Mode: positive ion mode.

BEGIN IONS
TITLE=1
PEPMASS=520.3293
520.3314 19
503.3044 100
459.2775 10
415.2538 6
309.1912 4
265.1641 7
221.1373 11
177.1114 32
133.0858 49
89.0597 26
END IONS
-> [M+NH4]+ of C22H46O12, probably undecaethylene glycol, OCCOCCOCCOCCOCCOCCOCCOCCOCCOCCOCCO. Class: Organooxygen compounds. Estimated probability 0.85. tR 12.8 min.
Candidates for C22H46O12 [M+NH4]+, with the chance of each: undecaethylene glycol, OCCOCCOCCOCCOCCOCCOCCOCCOCCOCCOCCO, p=0.85; something else, p=0.15
Assigned peaks: m/z 89.0597 C4H9O2+ (piece *CCOCCO); m/z 133.0858 C6H13O3+ (piece *CCOCCOCCO); m/z 177.1114 C8H17O4+ (piece *CCOCCOCCOCCO); m/z 221.1373 C10H21O5+ (piece *CCOCCOCCOCCOCCO); m/z 265.1641 C12H25O6+ (piece *CCOCCOCCOCCOCCOCCO); m/z 415.2538 C18H39O10+ (piece *OCCOCCOCCOCCOCCOCCOCCOCCOCCO); m/z 459.2775 C20H43O11+ (piece *OCCOCCOCCOCCOCCOCCOCCOCCOCCOCCO); m/z 503.3044 C22H47O12+ (NH3 lost); m/z 520.3314 C22H50NO12+ (precursor)

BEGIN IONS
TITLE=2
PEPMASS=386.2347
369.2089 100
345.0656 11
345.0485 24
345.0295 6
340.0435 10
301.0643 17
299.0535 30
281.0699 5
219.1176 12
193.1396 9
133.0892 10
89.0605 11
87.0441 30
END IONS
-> Ranked ion formulas (unconfirmed): C16H36NO9+ 0.29. Neutral losses: NH3 to 369.2089. By mass alone: 89.0605 C4H9O2+, 87.0441 C4H7O2+. tR 13.0 min.

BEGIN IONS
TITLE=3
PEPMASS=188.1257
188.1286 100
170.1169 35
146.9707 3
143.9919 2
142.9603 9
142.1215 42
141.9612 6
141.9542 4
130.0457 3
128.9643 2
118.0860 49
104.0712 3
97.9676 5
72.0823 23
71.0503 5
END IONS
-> C9H18NO3+; most likely C9H17NO3 as [M+H]+. No structure assigned. Class: Carboxylic acids and derivatives. This scan alone may not settle the call. Estimated probability 0.91. tR 12.6 min.
Assigned peaks: m/z 104.0712 C4H10NO2+ (C5H8O lost); m/z 118.0860 C5H12NO2+ (C4H6O lost); m/z 142.1215 C8H16NO+ (CH2O2 lost); m/z 170.1169 C9H16NO2+ (H2O lost); m/z 188.1286 C9H18NO3+ (precursor)

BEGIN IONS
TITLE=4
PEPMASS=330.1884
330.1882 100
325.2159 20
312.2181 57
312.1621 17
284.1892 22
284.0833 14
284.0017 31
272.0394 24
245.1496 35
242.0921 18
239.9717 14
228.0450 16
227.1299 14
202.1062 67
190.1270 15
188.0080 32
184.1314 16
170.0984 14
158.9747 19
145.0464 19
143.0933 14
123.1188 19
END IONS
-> Neutral losses: C6H10O4 to 184.1314. tR 12.9 min.

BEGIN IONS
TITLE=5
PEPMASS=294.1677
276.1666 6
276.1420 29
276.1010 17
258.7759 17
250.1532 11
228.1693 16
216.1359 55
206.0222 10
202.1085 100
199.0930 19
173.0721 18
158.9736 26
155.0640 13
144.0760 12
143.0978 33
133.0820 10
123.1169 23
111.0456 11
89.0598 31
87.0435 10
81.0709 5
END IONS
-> By mass alone: 144.0760 C5H10N3O2+, 123.1169 C9H15+, 89.0598 C4H9O2+, 87.0435 C4H7O2+. Commonly read as 89.0598 (polyethylene glycol unit), though other structures fit. tR 13.1 min.

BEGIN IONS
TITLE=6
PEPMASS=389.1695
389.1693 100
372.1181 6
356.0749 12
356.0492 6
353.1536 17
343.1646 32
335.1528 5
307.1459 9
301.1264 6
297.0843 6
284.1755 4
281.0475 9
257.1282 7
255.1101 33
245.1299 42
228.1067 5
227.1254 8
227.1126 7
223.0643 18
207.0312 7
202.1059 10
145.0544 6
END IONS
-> Neutral losses: CH2O2 to 343.1646, C5H8O4 to 257.1282. tR 12.7 min.

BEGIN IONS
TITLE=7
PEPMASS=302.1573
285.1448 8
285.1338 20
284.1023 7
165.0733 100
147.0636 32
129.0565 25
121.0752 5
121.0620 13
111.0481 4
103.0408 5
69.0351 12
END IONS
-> The ion is C14H24NO6+. Another ion of the same compound would help confirm this. Much of the strong signal is not assigned to this ion. tR 12.7 min.

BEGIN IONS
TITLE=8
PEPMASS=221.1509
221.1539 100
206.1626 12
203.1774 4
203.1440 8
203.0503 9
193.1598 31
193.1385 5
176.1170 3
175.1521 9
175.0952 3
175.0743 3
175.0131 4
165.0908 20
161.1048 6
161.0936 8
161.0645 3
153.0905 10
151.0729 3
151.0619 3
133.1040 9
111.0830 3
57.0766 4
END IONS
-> Ion formula probably C14H21O2+. This scan alone may not settle the call. tR 13.0 min.

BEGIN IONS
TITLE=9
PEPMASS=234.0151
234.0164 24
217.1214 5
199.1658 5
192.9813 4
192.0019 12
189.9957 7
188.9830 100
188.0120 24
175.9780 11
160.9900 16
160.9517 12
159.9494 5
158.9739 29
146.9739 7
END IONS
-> Reads as inorganic or metal-containing ion. Estimated probability 0.80. tR 12.6 min.

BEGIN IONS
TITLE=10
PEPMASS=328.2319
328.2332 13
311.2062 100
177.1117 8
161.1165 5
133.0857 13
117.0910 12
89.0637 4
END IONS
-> [M+NH4]+ of C14H30O7; best candidate, uncertain: CCOCCOCCOCCOCCOCCOCCO. Class: Organooxygen compounds. This scan alone may not settle the call. Estimated probability 0.67. tR 12.7 min.
Candidates for C14H30O7 [M+NH4]+, with the chance of each: CCOCCOCCOCCOCCOCCOCCO, p=0.67; something else, p=0.33
Assigned peaks: m/z 117.0910 C6H13O2+; m/z 133.0857 C6H13O3+; m/z 161.1165 C8H17O3+; m/z 177.1117 C8H17O4+; m/z 311.2062 C14H31O7+ (NH3 lost); m/z 328.2332 C14H34NO7+ (precursor)

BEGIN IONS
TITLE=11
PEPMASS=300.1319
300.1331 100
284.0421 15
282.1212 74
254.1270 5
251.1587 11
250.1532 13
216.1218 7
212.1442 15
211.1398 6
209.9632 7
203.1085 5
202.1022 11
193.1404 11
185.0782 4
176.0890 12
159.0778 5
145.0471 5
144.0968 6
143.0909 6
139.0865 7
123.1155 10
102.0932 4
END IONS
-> C16H18N3O3+; most likely C16H17N3O3 as [M+H]+. No structure assigned. tR 12.5 min.

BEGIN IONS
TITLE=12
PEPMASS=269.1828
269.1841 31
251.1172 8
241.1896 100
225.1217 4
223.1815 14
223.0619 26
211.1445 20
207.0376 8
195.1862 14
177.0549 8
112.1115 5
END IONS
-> Ranked ion formulas (unconfirmed): C14H25N2O3+ 0.27. Neutral losses: CO to 241.1896. tR 12.9 min.

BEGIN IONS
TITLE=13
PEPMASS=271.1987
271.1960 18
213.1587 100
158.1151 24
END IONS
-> Ranked ion formulas (unconfirmed): C14H27N2O3+ 0.15. tR 13.2 min.

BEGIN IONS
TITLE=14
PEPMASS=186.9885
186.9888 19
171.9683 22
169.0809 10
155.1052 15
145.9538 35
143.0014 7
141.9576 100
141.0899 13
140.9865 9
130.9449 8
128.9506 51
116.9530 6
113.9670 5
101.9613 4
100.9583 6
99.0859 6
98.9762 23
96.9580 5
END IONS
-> Reads as inorganic or metal-containing ion. Estimated probability 0.80. tR 13.0 min.

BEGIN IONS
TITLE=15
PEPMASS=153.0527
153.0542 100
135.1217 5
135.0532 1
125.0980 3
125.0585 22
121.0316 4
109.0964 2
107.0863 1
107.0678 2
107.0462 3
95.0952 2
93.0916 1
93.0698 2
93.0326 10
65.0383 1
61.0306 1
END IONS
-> [M+H]+ of C8H8O3; best candidate, uncertain: Vanillin, COc1cc(C=O)ccc1O. This scan alone may not settle the call. Estimated probability 0.62. tR 12.6 min.
Candidates for C8H8O3 [M+H]+, with the chance of each: Vanillin, COc1cc(C=O)ccc1O, p=0.62; something else, p=0.38
Assigned peaks: m/z 65.0383 C5H5+ (C3H4O3 lost); m/z 93.0326 C6H5O+ (C2H4O2 lost); m/z 125.0585 C7H9O2+ (CO lost); m/z 153.0542 C8H9O3+ (precursor)

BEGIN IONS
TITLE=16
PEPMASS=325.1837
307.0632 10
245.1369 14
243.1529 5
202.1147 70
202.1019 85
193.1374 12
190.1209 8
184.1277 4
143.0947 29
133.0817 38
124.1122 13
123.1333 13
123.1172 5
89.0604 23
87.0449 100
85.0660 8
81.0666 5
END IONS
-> By mass alone: 124.1122 C8H14N+, 89.0604 C4H9O2+, 87.0449 C4H7O2+. Commonly read as 89.0604 (polyethylene glycol unit), though other structures fit. tR 12.6 min.

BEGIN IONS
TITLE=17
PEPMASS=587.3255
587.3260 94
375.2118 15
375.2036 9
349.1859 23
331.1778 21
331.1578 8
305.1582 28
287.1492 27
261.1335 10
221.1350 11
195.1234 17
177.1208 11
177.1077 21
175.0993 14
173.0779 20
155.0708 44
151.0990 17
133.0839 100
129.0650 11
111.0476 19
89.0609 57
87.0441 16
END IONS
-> Ion formula probably C26H51O14+. This scan alone may not settle the call. tR 13.0 min.

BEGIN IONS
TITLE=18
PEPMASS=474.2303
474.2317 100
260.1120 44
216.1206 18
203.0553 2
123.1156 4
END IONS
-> Ion formula probably C22H36NO10+. Estimated probability 0.50. tR 12.9 min.
Assigned peaks: m/z 123.1156 C9H15+; m/z 203.0553 C8H11O6+; m/z 260.1120 C11H18NO6+; m/z 474.2317 C22H36NO10+ (precursor)

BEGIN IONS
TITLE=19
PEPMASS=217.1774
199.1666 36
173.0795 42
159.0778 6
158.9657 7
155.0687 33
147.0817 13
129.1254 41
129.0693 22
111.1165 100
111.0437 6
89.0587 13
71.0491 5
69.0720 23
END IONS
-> Ion formula probably C12H25O3+. Another ion of the same compound would help confirm this. tR 13.1 min.

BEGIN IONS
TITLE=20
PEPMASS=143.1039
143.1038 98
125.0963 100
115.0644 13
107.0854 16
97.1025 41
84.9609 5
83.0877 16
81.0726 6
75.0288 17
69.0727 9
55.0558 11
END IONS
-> No confident match or formula. tR 12.5 min.

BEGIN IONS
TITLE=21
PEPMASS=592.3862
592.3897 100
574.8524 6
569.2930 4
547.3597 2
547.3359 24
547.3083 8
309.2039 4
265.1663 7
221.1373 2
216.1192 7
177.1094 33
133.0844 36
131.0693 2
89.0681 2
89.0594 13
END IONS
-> Ion formula probably C26H58NO13+. This scan alone may not settle the call. tR 13.1 min.

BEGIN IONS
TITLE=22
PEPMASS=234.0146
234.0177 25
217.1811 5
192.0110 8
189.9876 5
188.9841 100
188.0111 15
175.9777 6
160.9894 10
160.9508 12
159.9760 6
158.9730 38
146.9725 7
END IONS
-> Reads as inorganic or metal-containing ion. Estimated probability 0.80. tR 13.0 min.

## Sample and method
Source: Aspergillus sydowii
MS platform: TripleTOF 5600
This injection: strain: EXF-12860; treatment: 5.13 M NaCl; material: culture supernatant; method: TripleTOF 5600+ positive, Phenyl-Hexyl nanoLC; time: 4 days
Title: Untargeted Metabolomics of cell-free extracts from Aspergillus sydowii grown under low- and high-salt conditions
